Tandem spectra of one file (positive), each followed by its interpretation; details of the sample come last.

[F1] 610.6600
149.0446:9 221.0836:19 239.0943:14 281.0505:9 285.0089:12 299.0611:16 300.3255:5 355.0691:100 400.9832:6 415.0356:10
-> Likely siloxane background ion. Elutes at 4062 s.

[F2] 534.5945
296.3317:1[C20H42N+] 297.3351:1 534.5980:100[precursor]
-> Ion formula probably C37H76N+. Elutes at 4075 s.

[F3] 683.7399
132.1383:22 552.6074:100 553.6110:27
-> Likely inorganic or metal-containing ion. Elutes at 4049 s.

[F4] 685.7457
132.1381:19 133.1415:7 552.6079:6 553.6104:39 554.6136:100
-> Likely inorganic or metal-containing ion. A better scan would help confirm this. Elutes at 4062 s.

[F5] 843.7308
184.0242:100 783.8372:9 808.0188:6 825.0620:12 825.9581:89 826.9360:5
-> Ion formula probably C49H100N2O6P+. Elutes at 4043 s.

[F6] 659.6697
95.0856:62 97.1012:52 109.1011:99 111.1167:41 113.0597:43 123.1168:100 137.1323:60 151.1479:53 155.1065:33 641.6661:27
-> Formula candidates: C45H87O2+, score 0.75. Under C45H87O2+: main product ions: 155.1065 C9H15O2+, 151.1479 C11H19+, 137.1323 C10H17+, 123.1168 C9H15+, 113.0597 C6H9O2+, 111.1167 C8H15+, 109.1011 C8H13+, 97.1012 C7H13+, 95.0856 C7H11+. Elutes at 4037 s.

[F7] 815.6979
184.0521:100 185.0088:16 545.5985:18[C39H77+] 547.5990:9 571.5391:4 675.7446:8[C46H95N2+] 797.9467:6 798.8999:46 799.8323:23
-> Ion formula probably C47H96N2O6P+. Elutes at 4059 s.

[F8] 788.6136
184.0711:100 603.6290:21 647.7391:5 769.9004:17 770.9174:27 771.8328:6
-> Composition C44H87NO8P+; not identified further. Elutes at 4069 s.

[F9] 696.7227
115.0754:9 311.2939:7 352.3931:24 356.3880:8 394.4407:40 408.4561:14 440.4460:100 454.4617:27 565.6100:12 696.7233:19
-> Formula candidates: C45H94NO3+, score 0.47. Elutes at 4050 s.

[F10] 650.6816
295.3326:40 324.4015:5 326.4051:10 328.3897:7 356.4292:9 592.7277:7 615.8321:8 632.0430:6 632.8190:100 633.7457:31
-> Ion formula probably C43H88NO2+. A better scan would help confirm this. Elutes at 4064 s.

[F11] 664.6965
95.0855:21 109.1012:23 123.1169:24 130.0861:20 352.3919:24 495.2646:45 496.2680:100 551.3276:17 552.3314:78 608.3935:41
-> Ion formula probably C44H90NO2+. A better scan would help confirm this. Elutes at 4055 s.

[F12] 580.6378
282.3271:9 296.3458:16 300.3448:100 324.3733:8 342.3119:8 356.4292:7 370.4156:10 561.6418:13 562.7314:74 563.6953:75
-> Composition C39H82NO+; not identified further. A better scan would help confirm this. Elutes at 4075 s.

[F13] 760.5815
184.0763:100[C12H10NO+] 741.8732:14 742.8549:23 743.7583:4
-> C42H83NO8P+; most likely C42H82NO8P as [M+H]+. No structure assigned. Likely class: Glycerophospholipids. Elutes at 4068 s.

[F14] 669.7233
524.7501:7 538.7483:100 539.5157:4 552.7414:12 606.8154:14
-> Likely inorganic or metal-containing ion. A better scan would help confirm this. Elutes at 4039 s.

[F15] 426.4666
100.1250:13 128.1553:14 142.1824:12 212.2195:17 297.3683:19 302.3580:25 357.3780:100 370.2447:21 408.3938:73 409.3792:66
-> Composition C28H60NO+; not identified further. A better scan would help confirm this. Much of the strong signal is not assigned to this ion. Elutes at 4053 s.

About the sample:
Species: Homo sapiens
MS platform: LTQ Orbitrap Velos
Study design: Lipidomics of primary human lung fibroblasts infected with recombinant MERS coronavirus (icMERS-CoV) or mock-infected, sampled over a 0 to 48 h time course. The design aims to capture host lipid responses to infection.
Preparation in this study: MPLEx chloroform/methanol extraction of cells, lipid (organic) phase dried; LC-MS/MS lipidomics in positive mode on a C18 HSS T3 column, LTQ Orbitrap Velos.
Time: 36 h
Treatment: icMERS-CoV infection
Material: primary lung fibroblasts
Method: lipidomics LC-MS/MS, HSST3 column, positive mode
Title: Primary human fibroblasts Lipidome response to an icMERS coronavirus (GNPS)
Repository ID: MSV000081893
